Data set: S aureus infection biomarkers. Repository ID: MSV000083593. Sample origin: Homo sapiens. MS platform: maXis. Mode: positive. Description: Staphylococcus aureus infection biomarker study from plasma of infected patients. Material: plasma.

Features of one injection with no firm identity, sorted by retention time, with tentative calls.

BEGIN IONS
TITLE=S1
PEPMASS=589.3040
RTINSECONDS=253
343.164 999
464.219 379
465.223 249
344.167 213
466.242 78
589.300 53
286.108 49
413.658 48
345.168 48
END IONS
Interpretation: [M+H]+ of C33H40N4O6; best candidate, uncertain: C=CC1=C(C)C(CC2=NC(=Cc3[nH]c(CC4NC(=O)C(C)=C4CC)c(C)c3CCC(=O)O)C(CCC(=O)O)=C2C)NC1=O. Class: Tetrapyrroles and derivatives. Estimated probability 0.56.
Candidates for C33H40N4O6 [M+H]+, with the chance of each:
C=CC1=C(C)C(CC2=NC(=Cc3[nH]c(CC4NC(=O)C(C)=C4CC)c(C)c3CCC(=O)O)C(CCC(=O)O)=C2C)NC1=O (56%)
other (44%)
Peak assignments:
464.219: C31H30NO3+ loss of C2H11N3O3
465.223: C28H33O6+ loss of C5H8N4
589.300: C33H41N4O6+ precursor

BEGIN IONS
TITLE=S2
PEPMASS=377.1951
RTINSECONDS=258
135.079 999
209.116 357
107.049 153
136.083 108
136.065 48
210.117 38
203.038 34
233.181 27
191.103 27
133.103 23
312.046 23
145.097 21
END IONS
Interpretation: [M+H]+ of C21H28O6, probably Bisphenol A bis(2,3-dihydroxypropyl) ether, CC(C)(c1ccc(OCC(O)CO)cc1)c1ccc(OCC(O)CO)cc1. Class: Benzene and substituted derivatives. Estimated probability 0.85.
Candidates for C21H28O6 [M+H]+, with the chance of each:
Bisphenol A bis(2,3-dihydroxypropyl) ether, CC(C)(c1ccc(OCC(O)CO)cc1)c1ccc(OCC(O)CO)cc1 (85%)
other (15%)
Peak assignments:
107.049: C7H7O+
135.079: C9H11O+
209.116: C12H17O3+ (piece *C(C)(C)c1ccc(OCC(O)CO)cc1)

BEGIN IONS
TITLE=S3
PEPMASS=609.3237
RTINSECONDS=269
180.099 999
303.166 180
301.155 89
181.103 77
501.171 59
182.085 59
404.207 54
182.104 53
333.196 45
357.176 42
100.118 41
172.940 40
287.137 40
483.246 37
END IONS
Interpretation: Ion C33H45N4O7+, likely [M+H]+ of C33H44N4O7; structure open. Estimated probability 0.83.
Candidates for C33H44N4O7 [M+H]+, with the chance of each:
CCC1=C(C)C(Cc2[nH]c(Cc3[nH]c(CC4NC(=O)C(C)=C4CCO)c(C)c3CCC(=O)O)c(CCC(=O)O)c2C)NC1=O (30%)
CC=C1C(=O)NC(Cc2[nH]c(Cc3[nH]c(=CC4NC(=O)C(C)C4CC)c(=CO)c3CCC(=O)O)c(CCC(=O)O)c2C)C1C (4%)
CCC1C(=O)NC(Cc2[nH]c(Cc3[nH]c(C=C4NC(=O)C(C)C4CC)c(C)c3CCC(=O)O)c(CCC(=O)O)c2C)C1=CO (4%)
other (62%)
Peak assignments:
301.155: C22H21O+
303.166: C17H23N2O3+

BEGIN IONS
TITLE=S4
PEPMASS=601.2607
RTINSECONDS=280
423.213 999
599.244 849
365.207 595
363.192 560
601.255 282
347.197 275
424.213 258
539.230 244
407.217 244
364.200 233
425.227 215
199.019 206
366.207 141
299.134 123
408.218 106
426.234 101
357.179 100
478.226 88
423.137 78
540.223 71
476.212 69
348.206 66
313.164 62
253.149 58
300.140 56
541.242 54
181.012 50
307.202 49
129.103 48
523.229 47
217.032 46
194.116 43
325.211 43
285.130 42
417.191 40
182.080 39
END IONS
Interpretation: Best ion formula, uncertain: C33H37N4O7+. A better scan would help confirm this. Estimated probability 0.55.
Peak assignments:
181.012: C8H5O5+
194.116: C11H16NO2+
253.149: C8H21N4O5+
307.202: C22H27O+
347.197: C24H27O2+
348.206: C22H26N3O+
363.192: C24H27O3+
364.200: C22H26N3O2+
423.137: C31H19O2+ loss of C2H18N4O5
426.234: C24H32N3O4+ loss of C9H5NO3
476.212: C27H30N3O5+ loss of C6H7NO2
478.226: C27H32N3O5+ loss of C6H5NO2
523.229: C31H31N4O4+ loss of C2H6O3
541.242: C31H33N4O5+ loss of C2H4O2
601.255: C33H37N4O7+ precursor

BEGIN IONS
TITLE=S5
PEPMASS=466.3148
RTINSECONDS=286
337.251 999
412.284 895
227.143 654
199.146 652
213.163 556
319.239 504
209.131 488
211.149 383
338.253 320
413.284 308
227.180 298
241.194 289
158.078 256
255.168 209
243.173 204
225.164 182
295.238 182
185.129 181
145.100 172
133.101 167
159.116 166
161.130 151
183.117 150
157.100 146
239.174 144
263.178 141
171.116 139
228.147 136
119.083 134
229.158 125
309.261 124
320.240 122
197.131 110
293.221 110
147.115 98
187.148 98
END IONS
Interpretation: [M+H]+ of C26H43NO6, probably glycocholic acid, CC(CCC(=O)NCC(=O)O)C1CCC2C3C(O)CC4CC(O)CCC4(C)C3CC(O)C12C. Class: Steroids and steroid derivatives. Estimated probability 0.88.
Candidates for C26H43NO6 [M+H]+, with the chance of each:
glycocholic acid, CC(CCC(=O)NCC(=O)O)C1CCC2C3C(O)CC4CC(O)CCC4(C)C3CC(O)C12C (88%)
other (12%)
Peak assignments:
119.083: C9H11+
133.101: C10H13+
145.100: C11H13+
147.115: C11H15+
157.100: C12H13+
159.116: C12H15+
171.116: C13H15+
183.117: C14H15+
187.148: C14H19+
197.131: C15H17+
199.146: C15H19+
209.131: C16H17+
213.163: C16H21+
229.158: C16H21O+
241.194: C18H25+
243.173: C17H23O+
319.239: C24H31+ loss of C2H13NO6
337.251: C24H33O+ loss of C2H11NO5
412.284: C26H38NO3+ loss of 3 H2O
413.284: C23H41O6+ loss of C3H3N

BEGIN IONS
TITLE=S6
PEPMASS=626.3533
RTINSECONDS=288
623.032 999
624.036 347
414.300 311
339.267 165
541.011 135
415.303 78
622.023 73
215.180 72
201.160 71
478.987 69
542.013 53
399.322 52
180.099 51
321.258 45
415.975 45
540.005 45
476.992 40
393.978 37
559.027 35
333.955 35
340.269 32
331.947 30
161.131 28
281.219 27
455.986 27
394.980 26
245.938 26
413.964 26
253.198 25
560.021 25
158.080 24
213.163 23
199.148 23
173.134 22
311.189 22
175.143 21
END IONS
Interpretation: Ion C32H52NO11+, likely [M+H]+ of C32H51NO11; structure open. Some main peaks are unassigned, so the spectrum may be mixed.

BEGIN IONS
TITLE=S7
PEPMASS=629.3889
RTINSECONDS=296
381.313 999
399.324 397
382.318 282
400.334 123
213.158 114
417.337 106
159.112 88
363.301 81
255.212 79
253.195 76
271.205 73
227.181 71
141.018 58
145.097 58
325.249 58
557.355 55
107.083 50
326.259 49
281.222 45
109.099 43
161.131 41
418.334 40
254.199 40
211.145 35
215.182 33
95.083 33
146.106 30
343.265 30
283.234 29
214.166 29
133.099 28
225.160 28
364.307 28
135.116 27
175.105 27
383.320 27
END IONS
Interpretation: Ion C33H57O11+, likely [M+H]+ of C33H56O11; structure open. Some main peaks are unassigned, so the spectrum may be mixed.

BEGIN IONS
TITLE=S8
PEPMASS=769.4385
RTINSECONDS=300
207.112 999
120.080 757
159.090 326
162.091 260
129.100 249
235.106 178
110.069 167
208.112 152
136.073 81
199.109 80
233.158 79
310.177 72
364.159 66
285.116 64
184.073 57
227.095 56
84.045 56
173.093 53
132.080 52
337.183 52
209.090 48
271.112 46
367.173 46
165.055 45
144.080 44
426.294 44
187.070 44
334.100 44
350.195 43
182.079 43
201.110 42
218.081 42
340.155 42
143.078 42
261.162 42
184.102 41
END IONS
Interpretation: By mass alone: 132.080 C9H10N+, 120.080 C8H10N+. Possible markers: 120.080 (phenylalanine immonium). No confident formula. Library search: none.

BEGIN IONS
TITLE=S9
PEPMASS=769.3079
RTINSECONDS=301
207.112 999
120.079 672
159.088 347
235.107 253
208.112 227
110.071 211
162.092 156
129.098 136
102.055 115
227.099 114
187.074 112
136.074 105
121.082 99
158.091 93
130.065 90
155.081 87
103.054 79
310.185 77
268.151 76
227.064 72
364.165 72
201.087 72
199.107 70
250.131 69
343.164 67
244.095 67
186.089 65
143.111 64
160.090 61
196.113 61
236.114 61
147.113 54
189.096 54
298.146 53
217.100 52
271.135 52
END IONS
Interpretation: By mass alone: 130.065 C9H8N+, 103.054 C8H7+. No confident formula. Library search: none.

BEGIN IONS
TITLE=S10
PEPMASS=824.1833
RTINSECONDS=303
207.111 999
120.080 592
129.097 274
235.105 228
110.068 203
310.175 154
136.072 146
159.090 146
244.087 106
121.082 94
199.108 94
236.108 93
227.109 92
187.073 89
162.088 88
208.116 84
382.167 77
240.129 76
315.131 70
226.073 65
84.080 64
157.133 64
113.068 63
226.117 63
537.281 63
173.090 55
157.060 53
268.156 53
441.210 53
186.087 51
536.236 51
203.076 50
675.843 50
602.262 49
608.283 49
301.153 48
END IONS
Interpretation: By mass alone: 159.090 C10H11N2+, 157.133 C8H17N2O+, 120.080 C8H10N+, 84.080 C5H10N+. Possible markers: 120.080 (phenylalanine immonium). No confident formula. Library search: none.

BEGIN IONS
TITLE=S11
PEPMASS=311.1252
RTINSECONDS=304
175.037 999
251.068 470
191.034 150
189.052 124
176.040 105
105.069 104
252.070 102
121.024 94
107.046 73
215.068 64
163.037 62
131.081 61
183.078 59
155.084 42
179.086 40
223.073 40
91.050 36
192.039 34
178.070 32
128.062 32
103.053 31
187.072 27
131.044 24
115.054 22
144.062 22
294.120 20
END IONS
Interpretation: [M+H]+ of C19H18O4, probably S,R-Warfarin alcohol, CC(O)CC(c1ccccc1)c1c(O)c2ccccc2oc1=O. Estimated probability 0.81.
Candidates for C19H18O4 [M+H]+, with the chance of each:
S,R-Warfarin alcohol, CC(O)CC(c1ccccc1)c1c(O)c2ccccc2oc1=O (81%)
other (19%)
Peak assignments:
105.069: C8H9+
155.084: C12H11+ loss of C7H8O4
163.037: C9H7O3+ (piece *c1c(O)c2ccccc2oc1=O)
175.037: C10H7O3+ loss of C9H12O
183.078: C13H11O+ loss of C6H8O3
189.052: C11H9O3+ loss of C8H10O
191.034: C10H7O4+ loss of C9H12
215.068: C13H11O3+ loss of C6H8O
251.068: C16H11O3+ (piece *C(c1ccccc1)c1c(O)c2ccccc2oc1=O)

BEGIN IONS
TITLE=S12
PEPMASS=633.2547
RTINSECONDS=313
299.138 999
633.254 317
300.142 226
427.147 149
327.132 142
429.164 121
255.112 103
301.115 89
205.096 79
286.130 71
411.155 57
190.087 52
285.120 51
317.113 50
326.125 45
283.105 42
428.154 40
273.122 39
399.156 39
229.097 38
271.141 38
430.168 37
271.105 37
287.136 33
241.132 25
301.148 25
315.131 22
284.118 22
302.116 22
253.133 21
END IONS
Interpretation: Best ion formula, uncertain: C33H37N4O9+. Estimated probability 0.66.
Peak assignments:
205.096: C11H13N2O2+
255.112: C15H15N2O2+
283.105: C16H15N2O3+
285.120: C16H17N2O3+
286.130: C19H16N3+
299.138: C17H19N2O3+
301.115: C16H17N2O4+
326.125: C21H16N3O+
327.132: C18H19N2O4+
411.155: C27H23O4+
633.254: C33H37N4O9+ precursor

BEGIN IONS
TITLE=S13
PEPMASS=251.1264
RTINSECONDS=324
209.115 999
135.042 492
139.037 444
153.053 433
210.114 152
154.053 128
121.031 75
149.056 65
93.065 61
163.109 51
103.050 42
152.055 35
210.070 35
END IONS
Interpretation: Ion C14H19O4+, likely [M+H]+ of C14H18O4; structure open. Estimated probability 0.79.
Peak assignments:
135.042: C8H7O2+ loss of C6H12O2
139.037: C7H7O3+ loss of C7H12O
153.053: C8H9O3+ loss of C6H10O
163.109: C11H15O+ loss of C3H4O3
209.115: C12H17O3+ loss of C2H2O

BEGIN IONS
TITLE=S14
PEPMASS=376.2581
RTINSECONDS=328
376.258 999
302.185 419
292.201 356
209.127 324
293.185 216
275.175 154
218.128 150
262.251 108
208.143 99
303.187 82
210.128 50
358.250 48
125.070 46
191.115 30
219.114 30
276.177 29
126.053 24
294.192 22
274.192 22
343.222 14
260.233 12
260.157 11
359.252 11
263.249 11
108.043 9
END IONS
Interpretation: [M+H]+ of C21H33N3O3, probably CC(C)(C)C(=O)Nc1cc(NC(=O)C(C)(C)C)cc(NC(=O)C(C)(C)C)c1. Class: Benzene and substituted derivatives. Estimated probability 0.70.
Candidates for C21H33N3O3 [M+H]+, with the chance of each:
CC(C)(C)C(=O)Nc1cc(NC(=O)C(C)(C)C)cc(NC(=O)C(C)(C)C)c1 (70%)
other (30%)
Peak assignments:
125.070: C6H9N2O+
126.053: C6H8NO2+
191.115: C11H15N2O+ loss of C10H19NO2
208.143: C11H18N3O+ loss of C10H16O2
209.127: C11H17N2O2+ loss of C10H17NO
262.251: C18H32N+ loss of C3H2N2O3
275.175: C16H23N2O2+ (piece *c1cc(NC(=O)C(C)(C)C)cc(NC(=O)C(C)(C)C)c1)
292.201: C16H26N3O2+ (piece *Nc1cc(NC(=O)C(C)(C)C)cc(NC(=O)C(C)(C)C)c1)
293.185: C16H25N2O3+ loss of C5H9N
302.185: C17H24N3O2+ loss of C4H10O
376.258: C21H34N3O3+ precursor

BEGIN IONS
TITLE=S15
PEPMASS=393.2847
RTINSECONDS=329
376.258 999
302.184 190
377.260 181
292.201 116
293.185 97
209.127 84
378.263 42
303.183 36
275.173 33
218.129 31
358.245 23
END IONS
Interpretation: [M+NH4]+ of C21H33N3O3; best candidate, uncertain: CC(C)(C)C(=O)Nc1cc(NC(=O)C(C)(C)C)cc(NC(=O)C(C)(C)C)c1. Estimated probability 0.67.
Candidates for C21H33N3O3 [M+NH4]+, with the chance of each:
CC(C)(C)C(=O)Nc1cc(NC(=O)C(C)(C)C)cc(NC(=O)C(C)(C)C)c1 (67%)
N-[3,5-bis(2-methylbutanoylamino)phenyl]-2-methylbutanamide, CCC(C)C(=O)Nc1cc(NC(=O)C(C)CC)cc(NC(=O)C(C)CC)c1 (5%)
other (28%)
Peak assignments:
209.127: C11H17N2O2+ loss of C10H20N2O
293.185: C16H25N2O3+ loss of C5H12N2
376.258: C21H34N3O3+ loss of NH3

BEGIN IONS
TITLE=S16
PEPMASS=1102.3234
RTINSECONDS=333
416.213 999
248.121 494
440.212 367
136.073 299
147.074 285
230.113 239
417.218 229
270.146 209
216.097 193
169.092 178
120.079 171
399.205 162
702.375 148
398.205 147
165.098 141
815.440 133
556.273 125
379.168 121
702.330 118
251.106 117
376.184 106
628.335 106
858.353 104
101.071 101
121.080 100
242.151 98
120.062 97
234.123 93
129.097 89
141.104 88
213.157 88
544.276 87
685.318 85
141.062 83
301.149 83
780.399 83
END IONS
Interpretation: By mass alone: 147.074 C5H11N2O3+, 101.071 C4H9N2O+. No confident formula. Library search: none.
